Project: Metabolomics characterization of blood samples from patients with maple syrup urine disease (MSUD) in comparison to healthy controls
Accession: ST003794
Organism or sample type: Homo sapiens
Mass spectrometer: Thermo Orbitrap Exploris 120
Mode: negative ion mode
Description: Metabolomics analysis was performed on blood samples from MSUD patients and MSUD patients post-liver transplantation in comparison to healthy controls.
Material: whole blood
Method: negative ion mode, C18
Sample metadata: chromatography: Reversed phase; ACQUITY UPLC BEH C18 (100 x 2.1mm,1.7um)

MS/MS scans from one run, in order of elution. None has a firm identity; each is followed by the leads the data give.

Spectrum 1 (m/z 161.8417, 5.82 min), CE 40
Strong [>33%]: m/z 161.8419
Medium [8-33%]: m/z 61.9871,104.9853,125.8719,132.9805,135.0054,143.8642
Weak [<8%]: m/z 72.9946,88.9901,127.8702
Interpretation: Reads as inorganic or metal-containing ion.

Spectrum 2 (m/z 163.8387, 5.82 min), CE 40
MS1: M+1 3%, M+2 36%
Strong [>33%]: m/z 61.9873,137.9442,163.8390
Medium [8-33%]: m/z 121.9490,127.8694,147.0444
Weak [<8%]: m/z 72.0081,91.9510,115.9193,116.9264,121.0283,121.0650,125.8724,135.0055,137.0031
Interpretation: Reads as inorganic or metal-containing ion.

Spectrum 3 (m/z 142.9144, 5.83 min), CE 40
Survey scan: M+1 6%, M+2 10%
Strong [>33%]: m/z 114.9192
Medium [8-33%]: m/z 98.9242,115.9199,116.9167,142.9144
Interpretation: Reads as inorganic or metal-containing ion.

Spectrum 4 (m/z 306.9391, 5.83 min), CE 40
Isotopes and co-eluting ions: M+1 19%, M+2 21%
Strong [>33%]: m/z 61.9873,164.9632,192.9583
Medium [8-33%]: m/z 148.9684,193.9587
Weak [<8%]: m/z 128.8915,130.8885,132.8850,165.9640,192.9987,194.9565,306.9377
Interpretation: Reads as inorganic or metal-containing ion.

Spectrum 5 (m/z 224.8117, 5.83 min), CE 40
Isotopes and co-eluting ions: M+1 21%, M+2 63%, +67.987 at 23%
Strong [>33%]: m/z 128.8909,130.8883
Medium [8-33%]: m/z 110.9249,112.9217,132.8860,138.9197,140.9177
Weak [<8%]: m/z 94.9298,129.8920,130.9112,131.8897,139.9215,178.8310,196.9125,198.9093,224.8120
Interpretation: Reads as inorganic or metal-containing ion.

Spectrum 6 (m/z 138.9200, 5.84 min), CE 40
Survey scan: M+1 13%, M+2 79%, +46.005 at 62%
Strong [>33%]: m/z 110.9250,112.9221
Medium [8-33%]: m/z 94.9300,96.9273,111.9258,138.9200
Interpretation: Reads as inorganic or metal-containing ion.

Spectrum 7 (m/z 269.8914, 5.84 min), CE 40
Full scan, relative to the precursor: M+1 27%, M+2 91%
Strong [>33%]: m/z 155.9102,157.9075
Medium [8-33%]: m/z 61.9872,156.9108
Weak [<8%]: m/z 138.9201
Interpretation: Reads as inorganic or metal-containing ion.

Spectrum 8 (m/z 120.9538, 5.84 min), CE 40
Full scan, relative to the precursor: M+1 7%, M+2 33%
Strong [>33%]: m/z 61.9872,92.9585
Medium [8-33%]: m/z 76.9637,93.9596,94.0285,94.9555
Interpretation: Reads as inorganic or metal-containing ion.

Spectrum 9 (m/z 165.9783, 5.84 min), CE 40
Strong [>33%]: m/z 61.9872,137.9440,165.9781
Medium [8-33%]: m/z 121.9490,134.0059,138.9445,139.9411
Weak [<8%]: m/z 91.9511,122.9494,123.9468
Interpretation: Reads as inorganic or metal-containing ion. The spectrum may be mixed.

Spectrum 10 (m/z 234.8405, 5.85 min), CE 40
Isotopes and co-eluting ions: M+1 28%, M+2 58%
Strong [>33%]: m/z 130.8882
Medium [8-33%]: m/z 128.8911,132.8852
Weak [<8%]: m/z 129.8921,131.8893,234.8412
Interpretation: Reads as inorganic or metal-containing ion.

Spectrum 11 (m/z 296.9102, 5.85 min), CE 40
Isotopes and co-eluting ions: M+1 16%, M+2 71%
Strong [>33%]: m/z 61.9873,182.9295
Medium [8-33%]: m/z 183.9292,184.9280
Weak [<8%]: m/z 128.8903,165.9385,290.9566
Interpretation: Reads as inorganic or metal-containing ion.

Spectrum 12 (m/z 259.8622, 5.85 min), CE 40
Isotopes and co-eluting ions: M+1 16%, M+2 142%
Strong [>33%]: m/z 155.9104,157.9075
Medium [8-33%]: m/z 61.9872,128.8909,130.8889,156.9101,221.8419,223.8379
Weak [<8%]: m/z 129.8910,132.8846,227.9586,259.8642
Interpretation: Reads as inorganic or metal-containing ion.

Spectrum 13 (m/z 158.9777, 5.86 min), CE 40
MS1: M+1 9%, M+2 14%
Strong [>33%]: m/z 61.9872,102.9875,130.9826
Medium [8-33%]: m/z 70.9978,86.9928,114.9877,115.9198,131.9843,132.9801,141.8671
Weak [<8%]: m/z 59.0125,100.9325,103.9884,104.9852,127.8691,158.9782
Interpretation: Reads as inorganic or metal-containing ion. A better scan would help confirm this.

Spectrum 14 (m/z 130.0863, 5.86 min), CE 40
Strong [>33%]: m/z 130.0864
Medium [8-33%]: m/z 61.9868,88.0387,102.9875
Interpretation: Ion formula probably C6H12NO2-. The spectrum may be mixed.

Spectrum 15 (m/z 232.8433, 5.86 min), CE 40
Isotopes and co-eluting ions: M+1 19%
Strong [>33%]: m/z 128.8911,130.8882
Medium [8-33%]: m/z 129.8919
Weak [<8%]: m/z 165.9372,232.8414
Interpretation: Reads as inorganic or metal-containing ion.

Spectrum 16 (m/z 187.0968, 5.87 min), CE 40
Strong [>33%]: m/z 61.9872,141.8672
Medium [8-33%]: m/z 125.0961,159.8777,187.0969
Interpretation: Reads as inorganic or metal-containing ion. The spectrum may be mixed.

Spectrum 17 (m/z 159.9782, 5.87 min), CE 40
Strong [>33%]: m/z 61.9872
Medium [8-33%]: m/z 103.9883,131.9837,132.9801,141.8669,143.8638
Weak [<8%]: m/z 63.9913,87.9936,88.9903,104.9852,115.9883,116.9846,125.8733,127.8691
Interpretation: Reads as inorganic or metal-containing ion. The spectrum may be mixed.

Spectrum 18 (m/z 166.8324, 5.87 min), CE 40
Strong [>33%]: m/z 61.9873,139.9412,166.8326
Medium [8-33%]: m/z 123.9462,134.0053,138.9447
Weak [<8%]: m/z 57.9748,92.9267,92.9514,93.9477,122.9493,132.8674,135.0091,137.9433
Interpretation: Reads as inorganic or metal-containing ion.

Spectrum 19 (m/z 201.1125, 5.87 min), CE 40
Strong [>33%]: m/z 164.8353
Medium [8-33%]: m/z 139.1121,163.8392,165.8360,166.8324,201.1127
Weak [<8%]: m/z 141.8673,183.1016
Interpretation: Ion formula probably C10H17O4-. This spectrum alone may not be enough to confirm it. Much of the strong signal is not assigned to this ion. The spectrum may be mixed.

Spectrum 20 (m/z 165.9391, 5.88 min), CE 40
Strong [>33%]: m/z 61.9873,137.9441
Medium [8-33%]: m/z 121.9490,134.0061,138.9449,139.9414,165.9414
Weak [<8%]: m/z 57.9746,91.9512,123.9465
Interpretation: Reads as inorganic or metal-containing ion. The spectrum may be mixed.

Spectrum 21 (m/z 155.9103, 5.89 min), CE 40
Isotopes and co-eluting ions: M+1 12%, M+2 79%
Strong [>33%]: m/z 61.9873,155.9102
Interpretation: Reads as inorganic or metal-containing ion. A better scan would help confirm this.

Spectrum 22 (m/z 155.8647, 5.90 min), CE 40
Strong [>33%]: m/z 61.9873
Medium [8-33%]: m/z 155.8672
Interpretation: Reads as inorganic or metal-containing ion. A better scan would help confirm this. The spectrum may be mixed.

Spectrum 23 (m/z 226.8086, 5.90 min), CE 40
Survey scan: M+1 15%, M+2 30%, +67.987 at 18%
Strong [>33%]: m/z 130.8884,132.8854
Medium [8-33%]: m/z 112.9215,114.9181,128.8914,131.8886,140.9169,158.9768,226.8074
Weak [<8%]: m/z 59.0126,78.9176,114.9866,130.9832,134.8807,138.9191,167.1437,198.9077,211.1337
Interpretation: Reads as inorganic or metal-containing ion.

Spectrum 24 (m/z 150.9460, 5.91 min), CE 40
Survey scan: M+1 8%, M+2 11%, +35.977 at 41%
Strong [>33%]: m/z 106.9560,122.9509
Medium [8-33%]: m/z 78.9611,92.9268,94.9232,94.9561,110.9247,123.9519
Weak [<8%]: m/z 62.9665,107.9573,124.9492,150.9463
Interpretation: Reads as inorganic or metal-containing ion.

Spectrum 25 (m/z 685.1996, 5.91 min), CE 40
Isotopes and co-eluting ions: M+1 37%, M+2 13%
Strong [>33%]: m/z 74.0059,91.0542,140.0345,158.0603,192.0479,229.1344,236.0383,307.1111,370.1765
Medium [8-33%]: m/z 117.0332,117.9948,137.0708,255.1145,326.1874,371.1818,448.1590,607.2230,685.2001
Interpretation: [M-H]- of C32H38N4O9S2; a weak lead is CC1(C)SC(C(NC(=O)Cc2ccccc2)C(=O)N2C(C(NC(=O)Cc3ccccc3)C(=O)O)SC(C)(C)C2C(=O)O)NC1C(=O)O or something close to it.
Candidates for C32H38N4O9S2 [M-H]-, with the chance of each: CC1(C)SC(C(NC(=O)Cc2ccccc2)C(=O)N2C(C(NC(=O)Cc3ccccc3)C(=O)O)SC(C)(C)C2C(=O)O)NC1C(=O)O: 0.30; CC1(C)SC(C(NC(=O)Cc2ccccc2)C(=O)O)NC1C(=O)N1C(C(NC(=O)Cc2ccccc2)C(=O)O)SC(C)(C)C1C(=O)O: 0.28; not listed: 0.42
